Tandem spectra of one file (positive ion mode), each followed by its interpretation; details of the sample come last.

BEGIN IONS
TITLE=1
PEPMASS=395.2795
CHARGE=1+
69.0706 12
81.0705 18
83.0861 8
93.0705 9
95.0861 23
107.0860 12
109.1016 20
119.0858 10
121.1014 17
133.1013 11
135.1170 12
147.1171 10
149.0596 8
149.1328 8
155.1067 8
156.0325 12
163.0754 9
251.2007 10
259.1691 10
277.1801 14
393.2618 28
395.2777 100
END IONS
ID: Tentative composition C23H39O5+. Estimated probability 0.57. Retention 10.7 min.
Annotated peaks: 69.0706: C5H9+ | 81.0705: C6H9+ | 83.0861: C6H11+ | 93.0705: C7H9+ | 95.0861: C7H11+ | 107.0860: C8H11+ | 109.1016: C8H13+ | 119.0858: C9H11+ | 133.1013: C10H13+ | 135.1170: C10H15+ | 147.1171: C11H15+ | 149.0596: C9H9O2+ | 149.1328: C11H17+ | 155.1067: C9H15O2+ | 163.0754: C10H11O2+ | 251.2007: C16H27O2+ | 277.1801: C17H25O3+ | 395.2777: C23H39O5+ (precursor)

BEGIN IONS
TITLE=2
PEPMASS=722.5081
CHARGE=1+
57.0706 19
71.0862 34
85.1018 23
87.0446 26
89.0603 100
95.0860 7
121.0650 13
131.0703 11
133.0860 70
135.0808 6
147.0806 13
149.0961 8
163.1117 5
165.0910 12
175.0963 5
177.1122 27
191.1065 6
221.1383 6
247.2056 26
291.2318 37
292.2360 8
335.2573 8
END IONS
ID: Tentatively CCCCCCCCCc1ccc(OCCOCCOCCOCCOCCOCCOCCOCCOCCOCCOCCO)cc1 or a related isomer (C37H68O12, [M+NH4]+). Likely class: Phenol ethers. Estimated probability 0.52. Retention 10.8 min.
Candidates for C37H68O12 [M+NH4]+, with the chance of each: 37% CCCCCCCCCc1ccc(OCCOCCOCCOCCOCCOCCOCCOCCOCCOCCOCCO)cc1 | 11% CCCCCCC(C)(C)c1ccc(OCCOCCOCCOCCOCCOCCOCCOCCOCCOCCOCCO)cc1 | 6% CCC(C)CCC(CC)c1ccc(OCCOCCOCCOCCOCCOCCOCCOCCOCCOCCOCCO)cc1 | 46% other
Annotated peaks: 57.0706: C4H9+ | 71.0862: C5H11+ | 85.1018: C6H13+ | 87.0446: C4H7O2+ | 89.0603: C4H9O2+ | 95.0860: C7H11+ | 121.0650: C8H9O+ | 131.0703: C6H11O3+ | 133.0860: C6H13O3+ | 135.0808: C9H11O+ | 147.0806: C10H11O+ | 149.0961: C10H13O+ | 163.1117: C11H15O+ | 165.0910: C10H13O2+ | 175.0963: C8H15O4+ | 177.1122: C8H17O4+ | 191.1065: C12H15O2+ | 221.1383: C10H21O5+ | 247.2056: C17H27O+ | 291.2318: C19H31O2+ | 335.2573: C21H35O3+

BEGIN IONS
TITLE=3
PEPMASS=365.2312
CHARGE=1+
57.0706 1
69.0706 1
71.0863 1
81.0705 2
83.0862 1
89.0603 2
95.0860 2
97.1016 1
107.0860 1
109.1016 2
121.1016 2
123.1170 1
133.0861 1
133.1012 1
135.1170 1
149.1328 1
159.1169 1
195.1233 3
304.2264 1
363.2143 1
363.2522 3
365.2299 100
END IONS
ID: Tentative composition C19H34NaO5+. This ion alone may not settle the call. Estimated probability 0.87. Retention 10.8 min.
Annotated peaks: 57.0706: C4H9+ | 69.0706: C5H9+ | 71.0863: C5H11+ | 81.0705: C6H9+ | 83.0862: C6H11+ | 95.0860: C7H11+ | 97.1016: C7H13+ | 107.0860: C8H11+ | 109.1016: C8H13+ | 123.1170: C9H15+ | 133.1012: C10H13+ | 135.1170: C10H15+ | 149.1328: C11H17+ | 159.1169: C12H15+ | 195.1233: C8H19O5+ | 365.2299: C19H34NaO5+ (precursor)

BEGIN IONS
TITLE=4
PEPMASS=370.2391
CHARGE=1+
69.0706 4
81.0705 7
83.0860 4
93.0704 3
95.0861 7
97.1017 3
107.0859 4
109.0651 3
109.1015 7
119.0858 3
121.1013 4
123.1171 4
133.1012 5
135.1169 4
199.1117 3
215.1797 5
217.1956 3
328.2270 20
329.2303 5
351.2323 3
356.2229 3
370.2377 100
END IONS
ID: Tentative composition C23H32NO3+. Estimated probability 0.68. Retention 10.8 min.
Annotated peaks: 69.0706: C5H9+ | 81.0705: C6H9+ | 83.0860: C6H11+ | 93.0704: C7H9+ | 95.0861: C7H11+ | 97.1017: C7H13+ | 107.0859: C8H11+ | 109.0651: C7H9O+ | 109.1015: C8H13+ | 119.0858: C9H11+ | 123.1171: C9H15+ | 133.1012: C10H13+ | 135.1169: C10H15+ | 199.1117: C14H15O+ | 215.1797: C16H23+ | 217.1956: C16H25+ | 328.2270: C21H30NO2+ (loss of C2H2O) | 356.2229: C22H30NO3+ (loss of CH2) | 370.2377: C23H32NO3+ (precursor)

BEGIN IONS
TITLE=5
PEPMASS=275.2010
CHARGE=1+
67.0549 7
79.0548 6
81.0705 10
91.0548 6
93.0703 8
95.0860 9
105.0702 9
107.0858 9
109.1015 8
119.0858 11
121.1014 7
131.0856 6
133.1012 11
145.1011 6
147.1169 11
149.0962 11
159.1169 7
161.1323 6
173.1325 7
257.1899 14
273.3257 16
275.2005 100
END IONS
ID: Composition C18H27O2+; not identified further. Estimated probability 1.00. Retention 10.8 min.
Annotated peaks: 67.0549: C5H7+ | 79.0548: C6H7+ | 81.0705: C6H9+ | 91.0548: C7H7+ | 93.0703: C7H9+ | 95.0860: C7H11+ | 105.0702: C8H9+ | 107.0858: C8H11+ | 109.1015: C8H13+ | 119.0858: C9H11+ | 131.0856: C10H11+ | 133.1012: C10H13+ | 145.1011: C11H13+ | 147.1169: C11H15+ | 149.0962: C10H13O+ | 159.1169: C12H15+ | 161.1323: C12H17+ | 173.1325: C13H17+ | 257.1899: C18H25O+ (loss of H2O) | 275.2005: C18H27O2+ (precursor)

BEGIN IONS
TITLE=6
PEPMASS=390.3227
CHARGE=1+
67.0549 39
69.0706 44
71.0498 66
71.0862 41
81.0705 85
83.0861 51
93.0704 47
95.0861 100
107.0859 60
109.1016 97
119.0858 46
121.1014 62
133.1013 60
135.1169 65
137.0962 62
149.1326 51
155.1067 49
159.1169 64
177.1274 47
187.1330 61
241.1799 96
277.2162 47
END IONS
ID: Likely formula C21H40O5 ([M+NH4]+, ion C21H44NO5+). A better scan would help confirm this. Estimated probability 0.85. Retention 10.6 min.
Annotated peaks: 67.0549: C5H7+ | 69.0706: C5H9+ | 71.0498: C4H7O+ | 71.0862: C5H11+ | 81.0705: C6H9+ | 83.0861: C6H11+ | 93.0704: C7H9+ | 95.0861: C7H11+ | 107.0859: C8H11+ | 109.1016: C8H13+ | 119.0858: C9H11+ | 133.1013: C10H13+ | 135.1169: C10H15+ | 137.0962: C9H13O+ | 149.1326: C11H17+ | 155.1067: C9H15O2+ | 159.1169: C12H15+ | 177.1274: C12H17O+ | 187.1330: C10H19O3+ | 277.2162: C18H29O2+

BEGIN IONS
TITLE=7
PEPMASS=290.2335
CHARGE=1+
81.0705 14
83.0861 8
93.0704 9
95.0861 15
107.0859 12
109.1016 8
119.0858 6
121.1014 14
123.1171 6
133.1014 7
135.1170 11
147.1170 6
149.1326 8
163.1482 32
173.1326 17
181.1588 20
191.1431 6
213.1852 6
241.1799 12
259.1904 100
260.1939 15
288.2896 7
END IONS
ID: Tentatively Dimethyl brassylate, COC(=O)CCCCCCCCCCCC(=O)OC or a related isomer (C15H28O4, [M+NH4]+). Likely class: Fatty Acyls. Estimated probability 0.50. Retention 10.7 min.
Candidates for C15H28O4 [M+NH4]+, with the chance of each: 27% Dimethyl brassylate, COC(=O)CCCCCCCCCCCC(=O)OC | 73% other
Annotated peaks: 81.0705: C6H9+ | 83.0861: C6H11+ | 93.0704: C7H9+ | 95.0861: C7H11+ | 107.0859: C8H11+ | 109.1016: C8H13+ | 119.0858: C9H11+ | 123.1171: C9H15+ | 133.1014: C10H13+ | 135.1170: C10H15+ | 147.1170: C11H15+ | 149.1326: C11H17+ | 163.1482: C12H19+ | 173.1326: C13H17+ | 181.1588: C12H21O+ | 191.1431: C13H19O+ (loss of C2H13NO3) | 213.1852: C13H25O2+ (loss of C2H7NO2) | 241.1799: C14H25O3+ (loss of CH7NO) | 259.1904: C14H27O4+ (loss of CH5N)

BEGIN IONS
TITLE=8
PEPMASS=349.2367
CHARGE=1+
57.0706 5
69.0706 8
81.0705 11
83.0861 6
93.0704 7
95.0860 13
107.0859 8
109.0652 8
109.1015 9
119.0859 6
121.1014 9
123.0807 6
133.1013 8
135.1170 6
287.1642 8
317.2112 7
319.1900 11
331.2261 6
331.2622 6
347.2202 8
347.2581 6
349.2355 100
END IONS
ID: Tentative composition C19H34NaO4+. A better scan would help confirm this. Estimated probability 0.71. Retention 10.6 min.
Annotated peaks: 57.0706: C4H9+ | 69.0706: C5H9+ | 81.0705: C6H9+ | 83.0861: C6H11+ | 93.0704: C7H9+ | 95.0860: C7H11+ | 107.0859: C8H11+ | 109.0652: C7H9O+ | 109.1015: C8H13+ | 119.0859: C9H11+ | 123.0807: C8H11O+ | 133.1013: C10H13+ | 135.1170: C10H15+ | 317.2112: C18H30NaO3+ (loss of CH4O) | 319.1900: C17H28NaO4+ (loss of C2H6) | 331.2261: C19H32NaO3+ (loss of H2O) | 349.2355: C19H34NaO4+ (precursor)

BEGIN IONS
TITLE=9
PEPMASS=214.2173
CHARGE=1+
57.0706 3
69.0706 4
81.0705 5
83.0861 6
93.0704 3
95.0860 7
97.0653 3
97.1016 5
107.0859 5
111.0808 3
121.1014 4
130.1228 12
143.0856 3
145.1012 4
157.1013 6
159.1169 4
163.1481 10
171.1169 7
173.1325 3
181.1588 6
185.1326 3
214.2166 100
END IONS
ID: Tentative composition C13H28NO+. Retention 10.6 min.

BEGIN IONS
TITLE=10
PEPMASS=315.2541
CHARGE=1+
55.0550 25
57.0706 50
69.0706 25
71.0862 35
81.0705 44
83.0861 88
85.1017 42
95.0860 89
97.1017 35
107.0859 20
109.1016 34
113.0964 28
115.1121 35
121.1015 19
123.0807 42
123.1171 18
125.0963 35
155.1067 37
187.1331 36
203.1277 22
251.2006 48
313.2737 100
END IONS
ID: Likely formula C18H34O4 ([M+H]+, ion C18H35O4+). Estimated probability 0.85. Retention 10.8 min.
Annotated peaks: 55.0550: C4H7+ | 57.0706: C4H9+ | 69.0706: C5H9+ | 71.0862: C5H11+ | 81.0705: C6H9+ | 83.0861: C6H11+ | 85.1017: C6H13+ | 95.0860: C7H11+ | 97.1017: C7H13+ | 107.0859: C8H11+ | 109.1016: C8H13+ | 113.0964: C7H13O+ | 115.1121: C7H15O+ | 123.0807: C8H11O+ | 123.1171: C9H15+ | 125.0963: C8H13O+ | 155.1067: C9H15O2+ | 187.1331: C10H19O3+ | 203.1277: C10H19O4+ | 251.2006: C16H27O2+ (loss of C2H8O2)

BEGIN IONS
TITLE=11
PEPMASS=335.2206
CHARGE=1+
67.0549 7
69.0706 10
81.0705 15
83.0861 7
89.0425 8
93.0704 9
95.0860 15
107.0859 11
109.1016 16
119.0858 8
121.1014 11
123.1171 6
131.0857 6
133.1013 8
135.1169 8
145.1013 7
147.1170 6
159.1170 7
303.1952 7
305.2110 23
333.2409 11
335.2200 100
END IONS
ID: Tentative composition C18H32NaO4+. Estimated probability 0.59. Retention 10.6 min.
Annotated peaks: 67.0549: C5H7+ | 69.0706: C5H9+ | 81.0705: C6H9+ | 83.0861: C6H11+ | 93.0704: C7H9+ | 95.0860: C7H11+ | 107.0859: C8H11+ | 109.1016: C8H13+ | 119.0858: C9H11+ | 123.1171: C9H15+ | 131.0857: C10H11+ | 133.1013: C10H13+ | 135.1169: C10H15+ | 145.1013: C11H13+ | 147.1170: C11H15+ | 159.1170: C12H15+ | 303.1952: C17H28NaO3+ (loss of CH4O) | 305.2110: C17H30NaO3+ (loss of CH2O) | 335.2200: C18H32NaO4+ (precursor)

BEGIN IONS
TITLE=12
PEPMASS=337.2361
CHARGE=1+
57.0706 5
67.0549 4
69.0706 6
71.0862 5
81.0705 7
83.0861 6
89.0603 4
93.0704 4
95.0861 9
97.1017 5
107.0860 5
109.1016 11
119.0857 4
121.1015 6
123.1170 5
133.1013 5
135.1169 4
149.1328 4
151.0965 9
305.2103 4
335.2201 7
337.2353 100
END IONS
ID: Tentative composition C18H34NaO4+. Estimated probability 0.56. Retention 10.8 min.
Annotated peaks: 57.0706: C4H9+ | 67.0549: C5H7+ | 69.0706: C5H9+ | 71.0862: C5H11+ | 81.0705: C6H9+ | 83.0861: C6H11+ | 93.0704: C7H9+ | 95.0861: C7H11+ | 97.1017: C7H13+ | 107.0860: C8H11+ | 109.1016: C8H13+ | 119.0857: C9H11+ | 123.1170: C9H15+ | 133.1013: C10H13+ | 135.1169: C10H15+ | 149.1328: C11H17+ | 151.0965: C6H15O4+ | 305.2103: C17H30NaO3+ (loss of CH4O) | 337.2353: C18H34NaO4+ (precursor)

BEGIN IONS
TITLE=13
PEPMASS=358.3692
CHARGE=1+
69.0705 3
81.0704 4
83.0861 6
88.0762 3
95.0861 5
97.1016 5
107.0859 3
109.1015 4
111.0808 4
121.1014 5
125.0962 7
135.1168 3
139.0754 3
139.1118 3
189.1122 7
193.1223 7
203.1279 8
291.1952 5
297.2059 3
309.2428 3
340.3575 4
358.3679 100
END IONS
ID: Tentative composition C22H48NO2+. The call may need more than this one scan. Estimated probability 0.74. Retention 10.6 min.
Annotated peaks: 69.0705: C5H9+ | 81.0704: C6H9+ | 83.0861: C6H11+ | 95.0861: C7H11+ | 97.1016: C7H13+ | 107.0859: C8H11+ | 109.1015: C8H13+ | 111.0808: C7H11O+ | 125.0962: C8H13O+ | 135.1168: C10H15+ | 139.1118: C9H15O+ | 340.3575: C22H46NO+ (loss of H2O) | 358.3679: C22H48NO2+ (precursor)

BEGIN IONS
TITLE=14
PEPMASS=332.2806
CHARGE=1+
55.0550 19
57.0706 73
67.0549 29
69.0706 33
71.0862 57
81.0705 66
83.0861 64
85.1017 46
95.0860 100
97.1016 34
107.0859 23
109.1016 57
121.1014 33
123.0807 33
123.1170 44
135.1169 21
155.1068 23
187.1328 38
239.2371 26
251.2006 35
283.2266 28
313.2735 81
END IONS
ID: Tentative composition C18H38NO4+. Estimated probability 0.85. Retention 10.8 min.
Annotated peaks: 55.0550: C4H7+ | 57.0706: C4H9+ | 67.0549: C5H7+ | 69.0706: C5H9+ | 71.0862: C5H11+ | 81.0705: C6H9+ | 83.0861: C6H11+ | 85.1017: C6H13+ | 95.0860: C7H11+ | 97.1016: C7H13+ | 107.0859: C8H11+ | 109.1016: C8H13+ | 123.0807: C8H11O+ | 123.1170: C9H15+ | 135.1169: C10H15+ | 155.1068: C9H15O2+ | 187.1328: C10H19O3+ | 239.2371: C16H31O+ (loss of C2H7NO3) | 251.2006: C16H27O2+ (loss of C2H11NO2) | 283.2266: C17H31O3+ (loss of CH7NO)

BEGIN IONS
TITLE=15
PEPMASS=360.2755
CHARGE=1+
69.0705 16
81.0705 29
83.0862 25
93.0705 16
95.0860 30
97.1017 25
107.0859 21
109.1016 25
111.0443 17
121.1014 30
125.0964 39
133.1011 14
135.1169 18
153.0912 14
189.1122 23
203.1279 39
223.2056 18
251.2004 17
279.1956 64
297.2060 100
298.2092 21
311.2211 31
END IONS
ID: Likely formula C19H34O5 ([M+NH4]+, ion C19H38NO5+). A better scan would help confirm this. Estimated probability 0.75. Retention 10.8 min.
Annotated peaks: 69.0705: C5H9+ | 81.0705: C6H9+ | 83.0862: C6H11+ | 93.0705: C7H9+ | 95.0860: C7H11+ | 97.1017: C7H13+ | 107.0859: C8H11+ | 109.1016: C8H13+ | 111.0443: C6H7O2+ | 125.0964: C8H13O+ | 133.1011: C10H13+ | 135.1169: C10H15+ | 153.0912: C9H13O2+ | 189.1122: C9H17O4+ | 203.1279: C10H19O4+ | 223.2056: C15H27O+ | 251.2004: C16H27O2+ | 279.1956: C17H27O3+ (loss of C2H11NO2) | 297.2060: C17H29O4+ (loss of C2H9NO) | 311.2211: C18H31O4+ (loss of CH7NO)

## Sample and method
Listed for the study as a whole: Synechococcus, environmental samples
Acquired on: Q Exactive HF-X
Preparation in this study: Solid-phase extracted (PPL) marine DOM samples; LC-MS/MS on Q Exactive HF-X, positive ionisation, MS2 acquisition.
Method: positive mode, MS2, Q Exactive HF-X
Title: DOM Interlab-LCMS 2021 - lab 18
